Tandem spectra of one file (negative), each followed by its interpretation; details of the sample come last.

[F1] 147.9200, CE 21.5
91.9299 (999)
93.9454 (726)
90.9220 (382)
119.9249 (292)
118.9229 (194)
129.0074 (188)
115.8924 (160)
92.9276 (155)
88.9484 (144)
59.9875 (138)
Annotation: Reads as inorganic or metal-containing ion. Confidence 0.80. Eluted at 2.3 min.

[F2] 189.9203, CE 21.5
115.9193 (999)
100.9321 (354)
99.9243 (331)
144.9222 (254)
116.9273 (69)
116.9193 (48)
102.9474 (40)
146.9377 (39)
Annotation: Reads as inorganic or metal-containing ion. Confidence 0.80. Eluted at 2.3 min.

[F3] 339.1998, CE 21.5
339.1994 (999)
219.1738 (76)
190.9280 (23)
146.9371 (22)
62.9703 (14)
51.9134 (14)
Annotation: Best ion formula, uncertain: C19H31O3S-. A better scan would help confirm this. Eluted at 2.3 min.

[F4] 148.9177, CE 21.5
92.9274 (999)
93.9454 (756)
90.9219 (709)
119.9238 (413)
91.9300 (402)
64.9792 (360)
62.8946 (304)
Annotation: Reads as inorganic or metal-containing ion. Confidence 0.80. Eluted at 2.3 min.

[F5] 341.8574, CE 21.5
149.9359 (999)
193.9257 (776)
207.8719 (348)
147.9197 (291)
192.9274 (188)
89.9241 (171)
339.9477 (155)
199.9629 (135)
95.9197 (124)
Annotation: Reads as inorganic or metal-containing ion. Confidence 0.80. Eluted at 2.3 min.

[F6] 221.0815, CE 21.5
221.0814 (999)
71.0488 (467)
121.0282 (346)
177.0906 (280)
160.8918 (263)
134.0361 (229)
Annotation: Ion formula C12H13O4-; adduct and structure open. Eluted at 2.2 min.

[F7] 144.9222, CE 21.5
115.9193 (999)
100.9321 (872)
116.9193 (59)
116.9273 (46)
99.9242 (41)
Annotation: Reads as inorganic or metal-containing ion. Confidence 0.80. Eluted at 2.3 min.

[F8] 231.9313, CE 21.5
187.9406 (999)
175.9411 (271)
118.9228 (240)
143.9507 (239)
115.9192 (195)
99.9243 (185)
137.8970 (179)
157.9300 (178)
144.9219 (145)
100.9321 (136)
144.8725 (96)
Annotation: Reads as inorganic or metal-containing ion. Confidence 0.80. Eluted at 2.3 min.

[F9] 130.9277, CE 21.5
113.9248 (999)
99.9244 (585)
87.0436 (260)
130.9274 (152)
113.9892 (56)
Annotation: Reads as inorganic or metal-containing ion. Confidence 0.80. Eluted at 2.2 min.

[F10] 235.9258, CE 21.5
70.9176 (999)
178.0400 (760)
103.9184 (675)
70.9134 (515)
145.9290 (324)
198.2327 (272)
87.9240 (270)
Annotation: Reads as inorganic or metal-containing ion. Confidence 0.80. Eluted at 2.3 min.

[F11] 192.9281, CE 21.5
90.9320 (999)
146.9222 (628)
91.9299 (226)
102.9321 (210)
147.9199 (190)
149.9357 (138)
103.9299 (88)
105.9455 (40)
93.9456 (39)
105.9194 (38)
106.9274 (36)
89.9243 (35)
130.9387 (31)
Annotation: Reads as inorganic or metal-containing ion. Confidence 0.80. Eluted at 2.2 min.

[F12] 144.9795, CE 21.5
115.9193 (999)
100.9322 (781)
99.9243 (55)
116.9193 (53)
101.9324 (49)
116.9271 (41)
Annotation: Reads as inorganic or metal-containing ion. Confidence 0.80. The spectrum may be mixed. Eluted at 2.3 min.

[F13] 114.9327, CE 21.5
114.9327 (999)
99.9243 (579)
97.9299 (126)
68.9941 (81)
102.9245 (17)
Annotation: Reads as inorganic or metal-containing ion. A better scan would help confirm this. Confidence 0.78. Eluted at 2.2 min.

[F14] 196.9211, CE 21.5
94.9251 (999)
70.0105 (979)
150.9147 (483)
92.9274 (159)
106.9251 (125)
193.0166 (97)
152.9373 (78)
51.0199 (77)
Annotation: Reads as inorganic or metal-containing ion. Confidence 0.80. Eluted at 2.2 min.

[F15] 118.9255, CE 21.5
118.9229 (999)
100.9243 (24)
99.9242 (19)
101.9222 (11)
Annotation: Reads as inorganic or metal-containing ion. Confidence 0.80. Eluted at 2.2 min.

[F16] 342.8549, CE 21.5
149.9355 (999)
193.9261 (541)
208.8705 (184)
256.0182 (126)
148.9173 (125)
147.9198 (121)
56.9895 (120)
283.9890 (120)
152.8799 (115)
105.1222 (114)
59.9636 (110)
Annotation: Reads as inorganic or metal-containing ion. A better scan would help confirm this. Confidence 0.78. Eluted at 2.3 min.

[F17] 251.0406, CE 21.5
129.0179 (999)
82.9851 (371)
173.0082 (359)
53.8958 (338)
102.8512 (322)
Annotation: Ion formula C8H11O9-; adduct and structure open. A better scan would help confirm this. Eluted at 2.2 min.

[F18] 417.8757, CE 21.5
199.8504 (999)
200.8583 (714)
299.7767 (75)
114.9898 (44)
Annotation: Reads as inorganic or metal-containing ion. Confidence 0.80. Eluted at 2.2 min.

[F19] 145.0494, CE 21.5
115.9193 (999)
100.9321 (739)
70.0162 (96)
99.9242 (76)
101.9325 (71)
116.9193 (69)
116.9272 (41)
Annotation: Reads as inorganic or metal-containing ion. Confidence 0.80. The spectrum may be mixed. Eluted at 2.3 min.

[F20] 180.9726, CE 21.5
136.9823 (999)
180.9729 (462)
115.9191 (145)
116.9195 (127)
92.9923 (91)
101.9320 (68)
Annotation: Reads as inorganic or metal-containing ion. Confidence 0.80. Eluted at 2.2 min.

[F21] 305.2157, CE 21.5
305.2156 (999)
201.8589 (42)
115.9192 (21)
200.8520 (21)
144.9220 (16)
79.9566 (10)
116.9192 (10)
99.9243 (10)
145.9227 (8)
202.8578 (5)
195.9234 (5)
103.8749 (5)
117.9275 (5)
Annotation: Best ion formula, uncertain: C16H33O3S-. Eluted at 2.2 min.

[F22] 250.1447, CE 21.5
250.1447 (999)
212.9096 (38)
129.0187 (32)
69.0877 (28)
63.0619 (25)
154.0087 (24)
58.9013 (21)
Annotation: Reads as inorganic or metal-containing ion. A better scan would help confirm this. Confidence 0.78. Eluted at 2.3 min.

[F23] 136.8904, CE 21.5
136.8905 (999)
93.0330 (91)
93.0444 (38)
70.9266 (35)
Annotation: Reads as inorganic or metal-containing ion. A better scan would help confirm this. Confidence 0.78. Eluted at 2.3 min.

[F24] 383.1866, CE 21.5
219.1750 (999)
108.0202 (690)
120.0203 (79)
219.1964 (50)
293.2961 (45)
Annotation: Best ion formula, uncertain: C23H27O5-. Confidence 0.78. Eluted at 2.2 min.
Fragment ions: 219.1750: C15H23O-

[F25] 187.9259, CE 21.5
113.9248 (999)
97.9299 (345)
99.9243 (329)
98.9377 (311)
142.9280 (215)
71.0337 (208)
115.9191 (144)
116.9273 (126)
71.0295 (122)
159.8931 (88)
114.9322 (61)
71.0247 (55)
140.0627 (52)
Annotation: Reads as inorganic or metal-containing ion. Confidence 0.80. Eluted at 2.3 min.

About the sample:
Sample origin: Solanum lycopersicum
Mass spectrometer: Thermo Q Exactive Plus Orbitrap
Preparation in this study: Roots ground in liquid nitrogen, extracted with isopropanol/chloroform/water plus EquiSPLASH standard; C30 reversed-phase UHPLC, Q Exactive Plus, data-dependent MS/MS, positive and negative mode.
Strain: Moneymaker
Extract: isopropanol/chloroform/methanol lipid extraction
Treatment: control (no waterlogging)
Method: C30 reversed phase, negative mode
Material: roots
Title: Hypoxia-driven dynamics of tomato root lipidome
